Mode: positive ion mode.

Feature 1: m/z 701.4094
701.4096 (1000) precursor
555.3519 (318) C28H52NaO9+
503.2472 (183) C22H40NaO11+
409.2934 (801) C22H42NaO5+
357.1890 (111) C16H30NaO7+
333.1161 (135) C12H22NaO9+
315.1056 (820) C12H20NaO8+
239.1622 (54) C12H24NaO3+
211.1311 (273) C10H20NaO3+
169.0475 (106) C6H10NaO4+
Annotation?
[M+Na]+ of C34H62O13; a weak lead is CCCCCCCCCC(CC(=O)O)OC(=O)CC(CCCCCCC)OC1OC(C)C(O)C(O)C1OC1OC(C)C(O)C(O)C1O or something close to it. Likely class: Fatty Acyls. Estimated probability 0.52. Eluted at 16.7 min.
Candidates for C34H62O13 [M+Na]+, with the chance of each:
  CCCCCCCCCC(CC(=O)O)OC(=O)CC(CCCCCCC)OC1OC(C)C(O)C(O)C1OC1OC(C)C(O)C(O)C1O 0.38
  not listed 0.62

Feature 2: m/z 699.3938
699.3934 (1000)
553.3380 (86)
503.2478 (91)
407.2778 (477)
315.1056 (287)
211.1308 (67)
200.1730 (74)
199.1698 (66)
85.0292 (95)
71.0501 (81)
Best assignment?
By mass alone: 85.0292 C4H5O2+. Candidate ion formulas, none certain: C34H60NaO13+ (score 0.09, explains 51%). Eluted at 16.7 min.

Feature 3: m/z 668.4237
293.1241 (80) C12H21O8+
189.1496 (93) C10H21O3+
171.1386 (1000) C10H19O2+
153.1279 (990) C10H17O+
153.0549 (153) C8H9O3+
135.1173 (208) C10H15+
129.0553 (357) C6H9O3+
111.0447 (260) C6H7O2+
85.0292 (642) C4H5O2+
71.0499 (339) C4H7O+
Best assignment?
[M+NH4]+ of C32H58O13; a weak lead is Rha-Rha-C10-C10, CCCCCCCC(CC(=O)O)OC(=O)CC(CCCCCCC)OC1OC(C)C(O)C(O)C1OC1OC(C)C(O)C(O)C1O or something close to it. Estimated probability 0.52. Eluted at 16.8 min.
Candidates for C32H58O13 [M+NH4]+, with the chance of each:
  Rha-Rha-C10-C10, CCCCCCCC(CC(=O)O)OC(=O)CC(CCCCCCC)OC1OC(C)C(O)C(O)C1OC1OC(C)C(O)C(O)C1O 0.26
  CCCCCCCC(CC(=O)O)OC(=O)CC(CCCCCCC)OC1OC(C)C(O)C(OC2OC(C)C(O)C(O)C2O)C1O 0.15
  not listed 0.59

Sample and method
Sample origin: Pseudomonas putida
Mass spectrometer: Q Exactive
Preparation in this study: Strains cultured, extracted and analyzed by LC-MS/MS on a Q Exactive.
Strain: NA-1
Data set: Tiny Earth JGI strains Batch 1
Accession: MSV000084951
